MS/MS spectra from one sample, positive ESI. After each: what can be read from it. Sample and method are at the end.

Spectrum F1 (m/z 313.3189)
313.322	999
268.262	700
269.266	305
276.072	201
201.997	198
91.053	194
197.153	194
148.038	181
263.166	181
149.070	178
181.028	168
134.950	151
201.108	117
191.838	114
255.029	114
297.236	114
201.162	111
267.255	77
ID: Best ion formula, uncertain: C19H41N2O+. A better scan would help confirm this. Observed at 332 s.

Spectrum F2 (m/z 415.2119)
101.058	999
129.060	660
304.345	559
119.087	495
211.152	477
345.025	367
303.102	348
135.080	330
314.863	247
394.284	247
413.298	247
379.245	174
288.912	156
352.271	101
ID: Best ion formula, uncertain: C24H31O6+. A better scan would help confirm this. Some main peaks are unassigned, so the spectrum may be mixed. Observed at 325 s.

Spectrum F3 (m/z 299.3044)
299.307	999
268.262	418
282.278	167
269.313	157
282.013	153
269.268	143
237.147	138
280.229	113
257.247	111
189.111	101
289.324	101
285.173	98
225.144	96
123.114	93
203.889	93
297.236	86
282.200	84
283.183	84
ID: Best ion formula, uncertain: C18H39N2O+. A better scan would help confirm this. Observed at 326 s.

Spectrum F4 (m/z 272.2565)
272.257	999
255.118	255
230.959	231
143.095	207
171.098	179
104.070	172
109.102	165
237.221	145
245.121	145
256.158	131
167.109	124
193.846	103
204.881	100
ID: Best ion formula, uncertain: C16H34NO2+. A better scan would help confirm this. Observed at 301 s.

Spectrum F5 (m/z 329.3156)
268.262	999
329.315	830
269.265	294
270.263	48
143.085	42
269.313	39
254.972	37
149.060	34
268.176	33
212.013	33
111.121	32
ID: Likely formula C19H40N2O2 ([M+H]+, ion C19H41N2O2+). A better scan would help confirm this. Confidence 0.82. Observed at 329 s.
Structure candidates for C19H40N2O2 [M+H]+, most likely first: N,N-dimethyl-3-(tetradecanoylamino)propan-1-amine oxide, CCCCCCCCCCCCCC(=O)NCCC[N+](C)(C)[O-] 27%; something else 73%
Peaks: m/z 268.262 C17H34NO+ (loss of C2H7NO); m/z 329.315 C19H41N2O2+ (precursor)

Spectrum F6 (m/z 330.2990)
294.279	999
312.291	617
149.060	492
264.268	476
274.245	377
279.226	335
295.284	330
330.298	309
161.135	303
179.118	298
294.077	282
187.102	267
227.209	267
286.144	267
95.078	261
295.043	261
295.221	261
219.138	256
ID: Best ion formula, uncertain: C19H40NO3+. Some main peaks are unassigned, so the spectrum may be mixed. Observed at 318 s.

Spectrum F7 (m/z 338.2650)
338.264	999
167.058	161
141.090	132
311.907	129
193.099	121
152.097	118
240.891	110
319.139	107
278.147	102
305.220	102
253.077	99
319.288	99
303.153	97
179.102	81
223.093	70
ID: The ion is C18H37NNaO3+. Another ion of the same compound would help confirm this. Observed at 300 s.

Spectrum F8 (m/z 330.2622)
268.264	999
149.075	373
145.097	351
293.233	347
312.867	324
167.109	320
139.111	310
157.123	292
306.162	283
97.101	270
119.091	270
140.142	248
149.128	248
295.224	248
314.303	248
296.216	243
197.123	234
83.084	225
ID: Best ion formula, uncertain: C18H36NO4+. Observed at 327 s.

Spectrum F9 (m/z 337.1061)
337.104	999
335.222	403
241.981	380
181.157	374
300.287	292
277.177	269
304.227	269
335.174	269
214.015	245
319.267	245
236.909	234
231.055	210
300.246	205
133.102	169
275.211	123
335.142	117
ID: Best ion formula, uncertain: C18H18NaO5+. Another ion of the same compound would help confirm this. Some main peaks are unassigned, so the spectrum may be mixed. Observed at 289 s.

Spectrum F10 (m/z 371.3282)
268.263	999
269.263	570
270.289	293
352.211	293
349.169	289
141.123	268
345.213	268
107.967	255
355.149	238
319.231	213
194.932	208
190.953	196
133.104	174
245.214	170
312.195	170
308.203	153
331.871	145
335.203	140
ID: Best ion formula, uncertain: C21H43N2O3+. A better scan would help confirm this. Some main peaks are unassigned, so the spectrum may be mixed. Observed at 331 s.

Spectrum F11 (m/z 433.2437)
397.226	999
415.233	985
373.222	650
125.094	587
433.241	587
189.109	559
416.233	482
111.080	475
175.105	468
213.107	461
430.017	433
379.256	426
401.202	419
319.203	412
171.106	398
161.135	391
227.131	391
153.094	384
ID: Best ion formula, uncertain: C21H37O9+. A better scan would help confirm this. Some main peaks are unassigned, so the spectrum may be mixed. Observed at 270 s.

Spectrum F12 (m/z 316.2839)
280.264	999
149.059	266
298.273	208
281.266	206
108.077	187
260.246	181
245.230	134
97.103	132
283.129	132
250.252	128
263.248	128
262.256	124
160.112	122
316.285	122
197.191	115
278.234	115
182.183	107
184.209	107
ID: Best ion formula, uncertain: C18H38NO3+. Observed at 298 s.

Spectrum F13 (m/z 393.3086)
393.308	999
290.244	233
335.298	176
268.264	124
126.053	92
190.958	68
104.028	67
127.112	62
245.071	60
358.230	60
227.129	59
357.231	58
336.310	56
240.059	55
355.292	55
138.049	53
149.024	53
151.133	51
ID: The ion is C21H42N2NaO3+. Another ion of the same compound would help confirm this. Observed at 324 s.

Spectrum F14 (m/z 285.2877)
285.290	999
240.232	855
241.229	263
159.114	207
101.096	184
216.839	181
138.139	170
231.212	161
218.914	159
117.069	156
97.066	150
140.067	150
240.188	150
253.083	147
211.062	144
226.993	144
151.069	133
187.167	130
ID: The ion is C17H37N2O+. A better scan would help confirm this. Observed at 293 s.

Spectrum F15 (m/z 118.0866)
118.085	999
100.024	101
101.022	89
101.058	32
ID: Best ion formula, uncertain: C5H12NO2+. Observed at 308 s.

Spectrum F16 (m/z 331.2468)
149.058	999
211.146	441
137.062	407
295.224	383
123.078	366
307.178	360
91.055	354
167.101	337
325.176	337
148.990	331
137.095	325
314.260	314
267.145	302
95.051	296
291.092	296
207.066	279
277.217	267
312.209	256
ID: Neutral losses: 2 H2O to 295.224, 3 H2O to 277.217. Fragments with one fitting formula: 91.055 C7H7+. Possible markers: 91.055 (benzyl or tropylium). Observed at 275 s.

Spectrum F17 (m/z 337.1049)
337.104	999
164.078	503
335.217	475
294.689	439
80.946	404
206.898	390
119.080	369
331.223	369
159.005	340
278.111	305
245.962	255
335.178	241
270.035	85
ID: Best ion formula, uncertain: C18H18NaO5+. Another ion of the same compound would help confirm this. Some main peaks are unassigned, so the spectrum may be mixed. Observed at 327 s.

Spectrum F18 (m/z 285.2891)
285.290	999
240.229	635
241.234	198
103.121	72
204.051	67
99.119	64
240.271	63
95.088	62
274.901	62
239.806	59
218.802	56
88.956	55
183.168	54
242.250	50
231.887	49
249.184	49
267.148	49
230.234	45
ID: The ion is C17H37N2O+. A better scan would help confirm this. Observed at 291 s.

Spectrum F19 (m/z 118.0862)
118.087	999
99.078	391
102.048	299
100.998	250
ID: The ion is C5H12NO2+. Observed at 296 s.

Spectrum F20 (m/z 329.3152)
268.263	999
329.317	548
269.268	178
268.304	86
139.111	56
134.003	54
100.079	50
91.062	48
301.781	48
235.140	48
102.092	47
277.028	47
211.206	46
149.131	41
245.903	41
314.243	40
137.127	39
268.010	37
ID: Likely formula C19H40N2O2 ([M+H]+, ion C19H41N2O2+). A better scan would help confirm this. Confidence 0.76. Observed at 328 s.
Structure candidates for C19H40N2O2 [M+H]+, most likely first: N,N-dimethyl-3-(tetradecanoylamino)propan-1-amine oxide, CCCCCCCCCCCCCC(=O)NCCC[N+](C)(C)[O-] 24%; 6-(2-hydroxyethylamino)-N-undecylhexanamide, CCCCCCCCCCCNC(=O)CCCCCNCCO 4%; something else 72%
Peaks: m/z 102.092 C5H12NO+; m/z 139.111 C9H15O+ (loss of C10H26N2O); m/z 211.206 C14H27O+ (loss of C5H14N2O); m/z 268.263 C17H34NO+ (loss of C2H7NO); m/z 329.317 C19H41N2O2+ (precursor)

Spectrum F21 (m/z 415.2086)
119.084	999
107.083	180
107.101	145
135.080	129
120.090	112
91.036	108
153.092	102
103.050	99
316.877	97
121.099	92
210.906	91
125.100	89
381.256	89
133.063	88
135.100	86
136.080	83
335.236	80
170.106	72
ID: Tentatively CC(=O)OCC(=CC(=O)O)CCC1C(C=O)=CC(O)C2C(C)(C)CCCC12C or a related isomer (C22H32O6, [M+Na]+). Class: Prenol lipids. Confidence 0.58. Observed at 321 s.
Structure candidates for C22H32O6 [M+Na]+, most likely first: CC(=O)OCC(=CC(=O)O)CCC1C(C=O)=CC(O)C2C(C)(C)CCCC12C 43%; something else 57%
Peaks: m/z 133.063 C7H10NaO+; m/z 135.080 C9H11O+; m/z 135.100 C6H15O3+; m/z 153.092 C9H13O2+

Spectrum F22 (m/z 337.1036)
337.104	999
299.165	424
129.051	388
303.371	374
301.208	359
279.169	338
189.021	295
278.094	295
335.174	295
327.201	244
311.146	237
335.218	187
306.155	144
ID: Best ion formula, uncertain: C18H18NaO5+. Another ion of the same compound would help confirm this. Some main peaks are unassigned, so the spectrum may be mixed. Observed at 314 s.

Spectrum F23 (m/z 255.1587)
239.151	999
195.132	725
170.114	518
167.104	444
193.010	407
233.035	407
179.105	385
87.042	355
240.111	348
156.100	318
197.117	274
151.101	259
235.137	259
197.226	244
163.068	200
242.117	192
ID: Best ion formula, uncertain: C14H23O4+. A better scan would help confirm this. Some main peaks are unassigned, so the spectrum may be mixed. Observed at 280 s.

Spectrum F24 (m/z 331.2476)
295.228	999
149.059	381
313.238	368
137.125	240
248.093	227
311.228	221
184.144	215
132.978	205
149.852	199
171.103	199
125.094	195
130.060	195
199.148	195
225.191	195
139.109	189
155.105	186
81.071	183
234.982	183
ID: Best ion formula, uncertain: C18H35O5+. Some main peaks are unassigned, so the spectrum may be mixed. Observed at 277 s.

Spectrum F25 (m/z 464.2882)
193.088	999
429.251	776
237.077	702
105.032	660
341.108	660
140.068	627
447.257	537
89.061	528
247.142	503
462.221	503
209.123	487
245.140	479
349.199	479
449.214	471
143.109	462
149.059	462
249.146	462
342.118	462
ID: Neutral losses: H2O + NH3 to 429.251. Fragments with one fitting formula: 89.061 C4H9O2+. Possible markers: 89.061 (polyethylene glycol unit). Observed at 284 s.

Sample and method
Species: Homo sapiens
MS platform: maXis
Study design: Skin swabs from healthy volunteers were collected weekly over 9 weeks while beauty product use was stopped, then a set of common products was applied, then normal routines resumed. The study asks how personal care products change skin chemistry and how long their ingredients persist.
Sample: method: C18 positive ESI, maXis Q-TOF; material: skin swab, Foot; treatment: personal products before study; time: week 0.5; clinical group: healthy
Dataset: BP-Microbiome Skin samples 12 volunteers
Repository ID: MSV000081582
